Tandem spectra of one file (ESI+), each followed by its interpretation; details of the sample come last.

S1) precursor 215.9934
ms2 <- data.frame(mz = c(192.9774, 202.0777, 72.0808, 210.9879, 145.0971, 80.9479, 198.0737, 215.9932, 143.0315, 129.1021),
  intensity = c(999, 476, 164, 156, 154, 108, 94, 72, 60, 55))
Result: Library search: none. Formula: undetermined. It comes off at 42 s.

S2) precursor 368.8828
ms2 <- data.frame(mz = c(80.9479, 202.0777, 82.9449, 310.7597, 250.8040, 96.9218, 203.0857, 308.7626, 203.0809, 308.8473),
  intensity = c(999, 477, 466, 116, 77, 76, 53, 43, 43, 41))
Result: Likely inorganic or metal-containing ion. It comes off at 43 s.

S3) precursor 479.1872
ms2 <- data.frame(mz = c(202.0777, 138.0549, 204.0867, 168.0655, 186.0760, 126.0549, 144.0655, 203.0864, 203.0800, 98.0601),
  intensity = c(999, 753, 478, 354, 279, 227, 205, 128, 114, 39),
  ann = c(NA, "C7H8NO2+", "C8H14NO5+", "C8H10NO3+", "C8H12NO4+", "C6H8NO2+", "C6H10NO3+", "C16H11+", NA, NA))
Result: Likely (NAG)(NAM)-None, CC(=O)NC1C(OC2C(CO)OC(O)C(NC(C)=O)C2OC(C)C(=O)O)OC(CO)C(O)C1O or a close isomer (C19H32N2O13, [M+H-H2O]+). Class: Organooxygen compounds. It comes off at 54 s.
Candidates, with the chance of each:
(NAG)(NAM)-None, CC(=O)NC1C(OC2C(CO)OC(O)C(NC(C)=O)C2OC(C)C(=O)O)OC(CO)C(O)C1O as [M+H-H2O]+: 23%
(NAG)(anNAM)-None, CC(=O)NC1C(OC2C3COC(O3)C(NC(C)=O)C2OC(C)C(=O)O)OC(CO)C(O)C1O as [M+H]+: 7%
beta-MurNAc-(1->4)-GlcpNAc, CC(=O)NC1C(O)OC(CO)C(OC2OC(CO)C(O)C(OC(C)C(=O)O)C2NC(C)=O)C1O as [M+H-H2O]+: 7%
CC(=O)NC1C(OC(=O)C(C)OC2C(O)C(CO)OC(O)C2NC(C)=O)OC(CO)C(O)C1O as [M+H-H2O]+: 3%
not listed: 60%

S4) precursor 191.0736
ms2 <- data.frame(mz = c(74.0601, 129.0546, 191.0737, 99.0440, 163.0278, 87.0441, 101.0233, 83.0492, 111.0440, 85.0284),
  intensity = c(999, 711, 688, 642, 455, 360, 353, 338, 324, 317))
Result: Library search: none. Formula: undetermined. Small ions: 129.0546 C6H9O3+, 101.0233 C4H5O3+, 99.0440 C5H7O2+, 87.0441 C4H7O2+, 85.0284 C4H5O2+, 83.0492 C5H7O+. It comes off at 62 s.

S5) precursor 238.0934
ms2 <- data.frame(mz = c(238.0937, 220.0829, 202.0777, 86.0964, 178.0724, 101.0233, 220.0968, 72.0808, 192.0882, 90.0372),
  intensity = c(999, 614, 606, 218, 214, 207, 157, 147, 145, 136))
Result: Ion formula probably C9H12N5O3+. It comes off at 66 s.

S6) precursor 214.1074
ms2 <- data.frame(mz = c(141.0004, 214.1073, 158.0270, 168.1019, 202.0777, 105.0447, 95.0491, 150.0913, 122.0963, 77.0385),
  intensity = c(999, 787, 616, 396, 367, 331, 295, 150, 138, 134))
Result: Ion formula C10H16NO4+; adduct and structure open. It comes off at 66 s.

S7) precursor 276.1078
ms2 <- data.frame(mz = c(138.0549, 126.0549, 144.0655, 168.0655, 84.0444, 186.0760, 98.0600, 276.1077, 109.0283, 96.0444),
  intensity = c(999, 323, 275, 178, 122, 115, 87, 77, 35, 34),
  ann = c("C7H8NO2+", "C6H8NO2+", "C6H10NO3+", "C8H10NO3+", "C4H6NO+", "C8H12NO4+ loss of C3H6O3", "C5H8NO+", "C11H18NO7+ precursor", NA, NA))
Result: Likely N-Acetylmuramic Acid, CC(=O)NC1C(O)OC(CO)C(O)C1OC(C)C(=O)O or a close isomer (C11H19NO8, [M+H-H2O]+). It comes off at 68 s.
Candidates, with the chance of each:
N-Acetylmuramic Acid, CC(=O)NC1C(O)OC(CO)C(O)C1OC(C)C(=O)O as [M+H-H2O]+: 38%
CC(O)=NC1C2OCC(O2)C(O)C1OC(C)C(=O)O as [M+H]+: 13%
not listed: 49%

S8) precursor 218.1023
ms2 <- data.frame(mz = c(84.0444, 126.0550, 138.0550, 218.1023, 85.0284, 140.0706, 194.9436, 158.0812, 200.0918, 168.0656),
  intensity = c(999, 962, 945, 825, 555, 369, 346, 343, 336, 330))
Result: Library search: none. Formula: undetermined. Mass differences fit H2O to 200.0918, C2H4O2 to 158.0812. Small ions: 158.0812 C7H12NO3+, 140.0706 C7H10NO2+, 126.0550 C6H8NO2+, 85.0284 C4H5O2+, 84.0444 C4H6NO+. It comes off at 68 s.

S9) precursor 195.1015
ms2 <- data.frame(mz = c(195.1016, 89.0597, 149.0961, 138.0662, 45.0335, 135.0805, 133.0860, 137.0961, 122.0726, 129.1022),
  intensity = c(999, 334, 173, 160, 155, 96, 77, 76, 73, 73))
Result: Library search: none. Formula: undetermined. Mass differences fit CH2O2 to 149.0961, C2H4O2 to 135.0805. Small ions: 149.0961 C10H13O+, 138.0662 C6H8N3O+, 135.0805 C9H11O+, 129.1022 C6H13N2O+, 89.0597 C4H9O2+, 45.0335 C2H5O+. It comes off at 75 s.

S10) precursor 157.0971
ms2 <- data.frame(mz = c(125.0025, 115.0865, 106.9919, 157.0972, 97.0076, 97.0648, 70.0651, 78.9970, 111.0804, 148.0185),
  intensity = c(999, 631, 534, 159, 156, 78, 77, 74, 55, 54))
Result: C7H13N2O2+; most likely C7H12N2O2 as [M+H]+. No structure assigned. Some main peaks are unassigned, so the spectrum may be mixed. It comes off at 79 s.

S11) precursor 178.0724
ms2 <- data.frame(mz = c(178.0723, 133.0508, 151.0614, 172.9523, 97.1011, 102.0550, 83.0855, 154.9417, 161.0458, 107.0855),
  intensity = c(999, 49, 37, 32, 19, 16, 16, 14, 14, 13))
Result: C7H8N5O+; most likely C7H7N5O as [M+H]+. No structure assigned. It comes off at 80 s.

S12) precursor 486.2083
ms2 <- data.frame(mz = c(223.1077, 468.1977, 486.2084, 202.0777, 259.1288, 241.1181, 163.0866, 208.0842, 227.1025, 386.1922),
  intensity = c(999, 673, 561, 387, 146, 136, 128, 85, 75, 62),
  ann = c("C11H15N2O3+", "C21H30N3O9+ loss of H2O", "C21H32N3O10+ precursor", NA, "C11H19N2O5+", "C11H17N2O4+", "C9H11N2O+", NA, "C10H15N2O4+", "C17H28N3O7+"))
Result: Ion formula probably C21H32N3O10+. It comes off at 81 s.

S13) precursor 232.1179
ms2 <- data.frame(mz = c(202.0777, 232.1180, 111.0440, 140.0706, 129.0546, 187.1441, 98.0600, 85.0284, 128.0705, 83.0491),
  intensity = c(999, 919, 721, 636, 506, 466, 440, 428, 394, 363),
  ann = c(NA, "C10H18NO5+ precursor", "C6H7O2+", "C7H10NO2+ loss of C3H8O3", "C6H9O3+", NA, "C5H8NO+", "C4H5O2+", "C6H10NO2+", "C5H7O+"))
Result: Ion formula probably C10H18NO5+. It comes off at 81 s.

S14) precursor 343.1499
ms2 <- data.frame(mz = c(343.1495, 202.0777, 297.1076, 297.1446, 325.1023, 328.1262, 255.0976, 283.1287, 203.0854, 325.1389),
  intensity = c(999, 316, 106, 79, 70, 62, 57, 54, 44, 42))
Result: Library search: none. Formula: undetermined. Mass differences fit H2O to 325.1389, CH2O2 to 297.1446, C2H6O to 297.1076, C2H4O2 to 283.1287. It comes off at 86 s.

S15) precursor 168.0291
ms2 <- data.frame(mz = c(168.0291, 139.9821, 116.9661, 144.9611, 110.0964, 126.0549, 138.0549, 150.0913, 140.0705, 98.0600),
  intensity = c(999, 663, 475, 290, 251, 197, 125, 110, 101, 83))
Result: Ion formula probably C7H6NO4+. This spectrum alone may not be enough to confirm it. It comes off at 88 s.

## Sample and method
MS platform: Orbitrap Exploris 120
Preparation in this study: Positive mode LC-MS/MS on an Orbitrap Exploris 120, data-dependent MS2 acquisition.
This injection: material: algal extract mixed with marine dissolved organic matter; method: positive mode, MS2, Orbitrap Exploris 120
Data set: DOM Interlab LCMS Study - Lab 19
